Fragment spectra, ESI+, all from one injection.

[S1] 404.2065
105.0699 | 100 <C8H9+>; 387.1803 | 49 <C22H27O6+ loss of NH3>; 121.0647 | 40 <C8H9O+>
-> Ion C22H30NO6+, likely [M+NH4]+ of C22H26O6; structure open. Estimated probability 0.95.
Ranked candidates for C22H26O6 [M+NH4]+: Cc1ccc(C2OC3COC(c4ccc(C)cc4)OC3C(C(O)CO)O2)cc1, p=35% | Cc1ccc(C2OCC(C3OC(c4ccc(C)cc4)OC3C(O)CO)O2)cc1, p=5% | Cc1ccc(C2OCC(C(O)C(O)C3COC(c4ccc(C)cc4)O3)O2)cc1, p=4% | CC1(c2ccccc2)OC2COC(C)(c3ccccc3)OC2C(C(O)CO)O1, p=4% | other, p=52%

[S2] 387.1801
105.0699 | 100 <C8H9+>; 387.1802 | 14 <C22H27O6+ precursor>
-> The ion is C22H27O6+. Estimated probability 0.98.
Ranked candidates for C22H26O6 [M+H]+: Cc1ccc(C2OC3COC(c4ccc(C)cc4)OC3C(C(O)CO)O2)cc1, p=35% | other, p=65%

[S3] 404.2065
105.0699 | 100 <C8H9+>; 387.1801 | 59 <C22H27O6+ loss of NH3>; 121.0648 | 42 <C8H9O+>
-> Ion C22H30NO6+, likely [M+NH4]+ of C22H26O6; structure open. Estimated probability 0.95.
Ranked candidates for C22H26O6 [M+NH4]+: Cc1ccc(C2OC3COC(c4ccc(C)cc4)OC3C(C(O)CO)O2)cc1, p=35% | Cc1ccc(C2OCC(C3OC(c4ccc(C)cc4)OC3C(O)CO)O2)cc1, p=5% | Cc1ccc(C2OCC(C(O)C(O)C3COC(c4ccc(C)cc4)O3)O2)cc1, p=4% | CC1(c2ccccc2)OC2COC(C)(c3ccccc3)OC2C(C(O)CO)O1, p=4% | other, p=52%

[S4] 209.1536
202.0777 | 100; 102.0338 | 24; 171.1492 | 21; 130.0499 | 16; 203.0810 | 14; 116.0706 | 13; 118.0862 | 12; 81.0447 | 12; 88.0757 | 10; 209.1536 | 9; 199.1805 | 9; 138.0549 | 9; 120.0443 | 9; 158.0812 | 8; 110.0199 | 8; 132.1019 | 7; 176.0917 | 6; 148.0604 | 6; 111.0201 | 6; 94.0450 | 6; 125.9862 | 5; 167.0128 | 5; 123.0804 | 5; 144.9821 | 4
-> No confident match or formula.

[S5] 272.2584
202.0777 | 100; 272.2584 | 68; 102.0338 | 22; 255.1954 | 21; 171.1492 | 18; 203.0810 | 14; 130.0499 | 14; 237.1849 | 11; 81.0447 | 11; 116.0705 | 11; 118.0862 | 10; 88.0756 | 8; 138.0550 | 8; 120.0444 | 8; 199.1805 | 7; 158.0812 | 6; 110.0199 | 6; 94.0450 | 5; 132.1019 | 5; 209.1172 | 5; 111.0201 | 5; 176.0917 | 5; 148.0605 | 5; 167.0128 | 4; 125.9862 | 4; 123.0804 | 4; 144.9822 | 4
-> The ion is C16H34NO2+. A better scan would help confirm this. Some main peaks are unassigned, so the spectrum may be mixed.

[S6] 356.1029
310.0976 | 100 <C20H12N3O+ loss of CH2O2>; 356.1031 | 87 <C21H14N3O3+ precursor>; 282.1027 | 54 <C19H12N3+ loss of C2H2O3>; 328.1084 | 11 <C20H14N3O2+ loss of CO>; 281.0949 | 10 <C19H11N3+•>; 255.0918 | 10 <C18H11N2+ loss of C3H3NO3>
-> Likely Pityriacitrin B, O=C(O)c1cc2c([nH]c3ccccc32)c(C(=O)c2c[nH]c3ccccc23)n1 (C21H13N3O3, [M+H]+). Class: Harmala alkaloids. Estimated probability 0.73.
Ranked candidates for C21H13N3O3 [M+H]+: Pityriacitrin B, O=C(O)c1cc2c([nH]c3ccccc32)c(C(=O)c2c[nH]c3ccccc23)n1, p=73% | other, p=27%

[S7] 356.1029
356.1030 | 100 <C21H14N3O3+ precursor>; 310.0976 | 92 <C20H12N3O+ loss of CH2O2>; 282.1027 | 51 <C19H12N3+ loss of C2H2O3>
-> Ion C21H14N3O3+, likely [M+H]+ of C21H13N3O3; structure open. Estimated probability 0.87.

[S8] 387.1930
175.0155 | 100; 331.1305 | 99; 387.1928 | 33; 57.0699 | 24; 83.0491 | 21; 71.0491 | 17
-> Best ion formula, uncertain: C21H27N2O5+.

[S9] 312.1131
185.0710 | 100 <C11H9N2O+ loss of C9H5N>; 312.1132 | 62 <C20H14N3O+ precursor>; 167.0605 | 34 <C11H7N2+ loss of C9H7NO>
-> Ion C20H14N3O+, likely [M+H]+ of C20H13N3O; structure open. Estimated probability 0.83.

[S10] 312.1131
312.1132 | 100 <C20H14N3O+ precursor>; 185.0709 | 40 <C11H9N2O+ loss of C9H5N>; 213.0659 | 17
-> Ion C20H14N3O+, likely [M+H]+ of C20H13N3O; structure open. Estimated probability 0.99.
Ranked candidates for C20H13N3O [M+H]+: (1H-Indol-3-yl)(9H-pyrido[3,4-b]indol-1-yl)methanone, O=C(c1c[nH]c2ccccc12)c1nccc2c1[nH]c1ccccc12, p=16% | Marinoquinoline F, O=C(c1c[nH]c2ccccc12)c1nc2ccccc2c2cc[nH]c12, p=10% | other, p=74%

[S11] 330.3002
74.0601 | 100 <C3H8NO+>; 330.3004 | 84 <C19H40NO3+ precursor>; 60.0445 | 8 <C2H6NO+>
-> The ion is C19H40NO3+. Estimated probability 0.99.

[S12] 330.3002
74.0601 | 100 <C3H8NO+>; 330.3004 | 86 <C19H40NO3+ precursor>; 60.0444 | 9 <C2H6NO+>
-> The ion is C19H40NO3+. Estimated probability 0.99.

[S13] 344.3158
72.0444 | 100 <C3H6NO+>; 60.0444 | 43 <C2H6NO+>; 90.0549 | 17 <C3H8NO2+>
-> The ion is C20H42NO3+. Estimated probability 0.98.

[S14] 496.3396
184.0734 | 100 <C5H15NO4P+>; 496.3396 | 51 <C24H51NO7P+ precursor>; 86.0964 | 7 <C5H12N+>
-> The ion is C24H51NO7P+. Class: Glycerophospholipids. Estimated probability 1.00.

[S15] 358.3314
74.0601 | 100 <C3H8NO+>; 358.3317 | 98 <C21H44NO3+ precursor>; 60.0444 | 9 <C2H6NO+>
-> The ion is C21H44NO3+. Estimated probability 0.99.

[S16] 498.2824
313.2737 | 100 <C19H37O3+ loss of C3H8NO6P>; 104.1070 | 44 <C5H14NO+>; 184.0734 | 42 <C5H15NO4P+>; 106.0499 | 41 <C3H8NO3+>; 88.0393 | 38 <C3H6NO2+>; 393.2401 | 35 <C19H38O6P+ loss of C3H7NO3>; 480.2667 | 29; 498.2802 | 27 <C22H45NO9P+ precursor>
-> Tentatively the lipid LPS 16:0 (C22H44NO9P, [M+H]+). Estimated probability 0.60.

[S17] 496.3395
496.3396 | 100 <C24H51NO7P+ precursor>; 184.0734 | 46 <C5H15NO4P+>; 104.1070 | 38 <C5H14NO+>
-> The ion is C24H51NO7P+. Class: Glycerophospholipids. Estimated probability 1.00.

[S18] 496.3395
496.3399 | 100 <C24H51NO7P+ precursor>; 184.0734 | 45 <C5H15NO4P+>; 104.1070 | 37 <C5H14NO+>
-> The ion is C24H51NO7P+. Class: Glycerophospholipids. Estimated probability 1.00.

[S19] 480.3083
339.2895 | 100 <C21H39O3+ loss of C2H8NO4P>; 69.0699 | 22 <C5H9+>
-> The ion is C23H47NO7P+. Class: Glycerophospholipids. A better scan would help confirm this. Estimated probability 0.98.
